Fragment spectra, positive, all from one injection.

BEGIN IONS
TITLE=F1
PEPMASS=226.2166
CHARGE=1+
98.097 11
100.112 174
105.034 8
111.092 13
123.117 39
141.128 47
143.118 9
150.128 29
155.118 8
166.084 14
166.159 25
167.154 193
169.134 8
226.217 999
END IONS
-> Best ion formula, uncertain: C14H28NO+. The call may need more than this one scan. Confidence 0.84. Retention 4968 s.
Peaks: 98.097 = C6H12N+; 100.112 = C6H14N+; 123.117 = C9H15+; 141.128 = C9H17O+; 166.159 = C11H20N+; 226.217 = precursor

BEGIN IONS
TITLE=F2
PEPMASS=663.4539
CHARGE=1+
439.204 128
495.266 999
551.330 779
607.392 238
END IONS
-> [M+H]+ of C42H63O4P, probably Tris(2,4-di-tert-butylphenyl)phosphate, CC(C)(C)c1ccc(OP(=O)(Oc2ccc(C(C)(C)C)cc2C(C)(C)C)Oc2ccc(C(C)(C)C)cc2C(C)(C)C)c(C(C)(C)C)c1. Class: Organic phosphoric acids and derivatives. Confidence 0.80. Retention 4972 s.
Structure candidates for C42H63O4P [M+H]+, most likely first: Tris(2,4-di-tert-butylphenyl)phosphate, CC(C)(C)c1ccc(OP(=O)(Oc2ccc(C(C)(C)C)cc2C(C)(C)C)Oc2ccc(C(C)(C)C)cc2C(C)(C)C)c(C(C)(C)C)c1, p=0.80; tris(3,5-ditert-butylphenyl) phosphate, CC(C)(C)c1cc(OP(=O)(Oc2cc(C(C)(C)C)cc(C(C)(C)C)c2)Oc2cc(C(C)(C)C)cc(C(C)(C)C)c2)cc(C(C)(C)C)c1, p=0.04; something else, p=0.16
Peaks: 439.204 = C26H32O4P+; 495.266 = C30H40O4P+; 551.330 = C34H48O4P+; 607.392 = C38H56O4P+

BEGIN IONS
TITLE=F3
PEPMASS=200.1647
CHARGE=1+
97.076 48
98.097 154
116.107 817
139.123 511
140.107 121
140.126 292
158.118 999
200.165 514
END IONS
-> C11H22NO2+; most likely C11H21NO2 as [M+H]+. No structure assigned. Confidence 0.74. Retention 4973 s.
Peaks: 98.097 = C6H12N+; 116.107 = C6H14NO+; 140.107 = C8H14NO+; 158.118 = C8H16NO2+; 200.165 = precursor

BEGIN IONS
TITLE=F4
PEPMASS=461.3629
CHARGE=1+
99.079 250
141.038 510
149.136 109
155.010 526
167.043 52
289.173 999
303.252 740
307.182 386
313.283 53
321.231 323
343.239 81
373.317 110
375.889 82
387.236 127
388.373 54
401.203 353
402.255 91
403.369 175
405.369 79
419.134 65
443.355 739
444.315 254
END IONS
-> Best ion formula, uncertain: C29H49O4+. Much of the strong signal is not assigned to this ion. Retention 4975 s.

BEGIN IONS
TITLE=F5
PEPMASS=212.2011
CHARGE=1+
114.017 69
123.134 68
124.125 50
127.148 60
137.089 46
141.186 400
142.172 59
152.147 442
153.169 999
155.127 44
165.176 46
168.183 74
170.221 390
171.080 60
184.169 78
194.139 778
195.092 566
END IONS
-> Best ion formula, uncertain: C13H26NO+. Much of the strong signal is not assigned to this ion. Retention 4976 s.

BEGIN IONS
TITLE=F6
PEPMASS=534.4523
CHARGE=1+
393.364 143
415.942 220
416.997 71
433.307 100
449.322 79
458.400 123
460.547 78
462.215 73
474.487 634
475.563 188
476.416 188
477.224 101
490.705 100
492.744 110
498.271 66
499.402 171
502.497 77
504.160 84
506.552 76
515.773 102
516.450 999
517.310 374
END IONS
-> Best ion formula, uncertain: C33H60NO4+. Retention 4982 s.

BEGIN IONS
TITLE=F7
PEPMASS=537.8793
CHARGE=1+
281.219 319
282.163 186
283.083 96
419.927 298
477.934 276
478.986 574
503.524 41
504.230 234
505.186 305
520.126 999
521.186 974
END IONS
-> Reads as inorganic or metal-containing ion. A better scan would help confirm this. Confidence 0.78. Retention 4988 s.

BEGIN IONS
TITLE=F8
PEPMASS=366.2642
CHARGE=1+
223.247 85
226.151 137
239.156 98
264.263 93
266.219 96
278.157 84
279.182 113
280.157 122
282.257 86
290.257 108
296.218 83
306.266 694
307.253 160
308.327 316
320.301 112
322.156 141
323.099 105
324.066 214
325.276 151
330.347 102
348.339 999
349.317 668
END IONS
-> Best ion formula, uncertain: C21H36NO4+. Much of the strong signal is not assigned to this ion. Retention 4990 s.

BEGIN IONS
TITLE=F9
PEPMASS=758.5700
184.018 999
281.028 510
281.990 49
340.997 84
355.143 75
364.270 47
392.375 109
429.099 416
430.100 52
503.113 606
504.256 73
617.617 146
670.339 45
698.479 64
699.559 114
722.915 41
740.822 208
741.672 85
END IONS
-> Best ion formula, uncertain: C42H81NO8P+. Much of the strong signal is not assigned to this ion. Retention 5002 s.

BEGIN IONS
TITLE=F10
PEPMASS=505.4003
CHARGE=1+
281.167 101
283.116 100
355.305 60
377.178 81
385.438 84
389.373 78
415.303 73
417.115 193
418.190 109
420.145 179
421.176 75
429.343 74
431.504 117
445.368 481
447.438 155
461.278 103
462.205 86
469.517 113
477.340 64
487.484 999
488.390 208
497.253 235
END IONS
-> Best ion formula, uncertain: C30H53N2O4+. A better scan would help confirm this. Much of the strong signal is not assigned to this ion. Retention 5014 s.

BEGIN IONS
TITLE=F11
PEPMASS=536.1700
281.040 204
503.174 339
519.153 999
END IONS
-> Reads as siloxane background ion. A better scan would help confirm this. Confidence 0.93. Retention 5021 s.

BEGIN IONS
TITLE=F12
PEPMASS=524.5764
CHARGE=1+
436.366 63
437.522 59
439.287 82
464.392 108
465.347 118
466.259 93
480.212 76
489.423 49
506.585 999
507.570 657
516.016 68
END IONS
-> Best ion formula, uncertain: C35H74NO+. Retention 5023 s.

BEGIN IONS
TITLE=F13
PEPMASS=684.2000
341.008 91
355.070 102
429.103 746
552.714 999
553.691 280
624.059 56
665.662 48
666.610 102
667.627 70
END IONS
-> Reads as siloxane background ion. A better scan would help confirm this. Confidence 0.93. Retention 5025 s.

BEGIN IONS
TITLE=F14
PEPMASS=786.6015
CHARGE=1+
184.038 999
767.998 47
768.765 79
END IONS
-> Best ion formula, uncertain: C44H85NO8P+. A better scan would help confirm this. Confidence 0.76. Retention 5031 s.
Peaks: 184.038 = C4H11NO5P+

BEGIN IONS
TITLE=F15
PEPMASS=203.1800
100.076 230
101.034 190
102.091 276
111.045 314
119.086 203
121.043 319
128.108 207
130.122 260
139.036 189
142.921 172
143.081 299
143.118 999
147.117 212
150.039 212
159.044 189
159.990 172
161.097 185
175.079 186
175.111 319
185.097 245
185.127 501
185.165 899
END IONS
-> Neutral losses: C4H8 to 147.117. By mass alone: 147.117 C11H15+, 119.086 C9H11+. Retention 5036 s.

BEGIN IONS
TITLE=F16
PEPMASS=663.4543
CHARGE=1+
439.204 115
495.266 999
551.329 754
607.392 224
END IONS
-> [M+H]+ of C42H63O4P, probably Tris(2,4-di-tert-butylphenyl)phosphate, CC(C)(C)c1ccc(OP(=O)(Oc2ccc(C(C)(C)C)cc2C(C)(C)C)Oc2ccc(C(C)(C)C)cc2C(C)(C)C)c(C(C)(C)C)c1. Class: Organic phosphoric acids and derivatives. Confidence 0.80. Retention 5038 s.
Structure candidates for C42H63O4P [M+H]+, most likely first: Tris(2,4-di-tert-butylphenyl)phosphate, CC(C)(C)c1ccc(OP(=O)(Oc2ccc(C(C)(C)C)cc2C(C)(C)C)Oc2ccc(C(C)(C)C)cc2C(C)(C)C)c(C(C)(C)C)c1, p=0.80; tris(3,5-ditert-butylphenyl) phosphate, CC(C)(C)c1cc(OP(=O)(Oc2cc(C(C)(C)C)cc(C(C)(C)C)c2)Oc2cc(C(C)(C)C)cc(C(C)(C)C)c2)cc(C(C)(C)C)c1, p=0.04; something else, p=0.16
Peaks: 439.204 = C26H32O4P+; 495.266 = C30H40O4P+; 551.329 = C34H48O4P+; 607.392 = C38H56O4P+

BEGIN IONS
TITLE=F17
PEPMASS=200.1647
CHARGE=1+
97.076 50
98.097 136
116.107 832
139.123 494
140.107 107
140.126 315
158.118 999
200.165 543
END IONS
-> C11H22NO2+; most likely C11H21NO2 as [M+H]+. No structure assigned. Confidence 0.74. Retention 5040 s.
Peaks: 98.097 = C6H12N+; 116.107 = C6H14NO+; 140.107 = C8H14NO+; 158.118 = C8H16NO2+; 200.165 = precursor

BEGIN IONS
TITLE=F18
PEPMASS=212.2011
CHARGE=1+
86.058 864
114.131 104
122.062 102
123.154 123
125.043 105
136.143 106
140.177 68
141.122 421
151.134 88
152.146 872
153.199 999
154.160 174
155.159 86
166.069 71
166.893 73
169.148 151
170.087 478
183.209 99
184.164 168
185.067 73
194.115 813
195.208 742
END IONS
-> Best ion formula, uncertain: C13H26NO+. A better scan would help confirm this. Much of the strong signal is not assigned to this ion. Retention 5044 s.

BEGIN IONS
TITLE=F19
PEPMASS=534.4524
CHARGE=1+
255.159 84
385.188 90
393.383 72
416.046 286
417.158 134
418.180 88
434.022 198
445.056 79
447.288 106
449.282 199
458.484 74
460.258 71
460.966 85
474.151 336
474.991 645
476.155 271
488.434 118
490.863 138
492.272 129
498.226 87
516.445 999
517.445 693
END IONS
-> Best ion formula, uncertain: C33H60NO4+. Retention 5047 s.

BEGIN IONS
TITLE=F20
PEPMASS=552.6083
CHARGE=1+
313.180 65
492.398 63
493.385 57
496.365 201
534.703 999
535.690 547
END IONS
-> Best ion formula, uncertain: C37H78NO+. A better scan would help confirm this. Retention 5048 s.

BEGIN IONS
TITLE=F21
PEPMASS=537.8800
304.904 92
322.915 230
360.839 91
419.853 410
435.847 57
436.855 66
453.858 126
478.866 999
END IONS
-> Reads as inorganic or metal-containing ion. Confidence 0.80. Retention 5053 s.

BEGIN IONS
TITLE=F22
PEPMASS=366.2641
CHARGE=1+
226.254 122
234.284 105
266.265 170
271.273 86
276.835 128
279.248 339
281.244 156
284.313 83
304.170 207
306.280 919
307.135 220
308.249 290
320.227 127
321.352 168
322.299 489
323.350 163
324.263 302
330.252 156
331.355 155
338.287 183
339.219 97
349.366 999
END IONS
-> Best ion formula, uncertain: C21H36NO4+. A better scan would help confirm this. Much of the strong signal is not assigned to this ion. Retention 5056 s.

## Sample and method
Source: Homo sapiens
Mass spectrometer: LTQ Orbitrap Velos
Study design: Lipidomics of primary human airway epithelial cells infected with recombinant icMERS-CoV or mock-treated, sampled over a 0 to 48 h time course. The design compares infected with time-matched mock cells to define the host lipid response.
Extract: MPLEx chloroform/methanol, lipid phase
Material: primary human airway epithelial cells
Treatment: icMERS-CoV infection
Method: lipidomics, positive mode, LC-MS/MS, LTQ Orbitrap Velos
Time: 36 h
Project: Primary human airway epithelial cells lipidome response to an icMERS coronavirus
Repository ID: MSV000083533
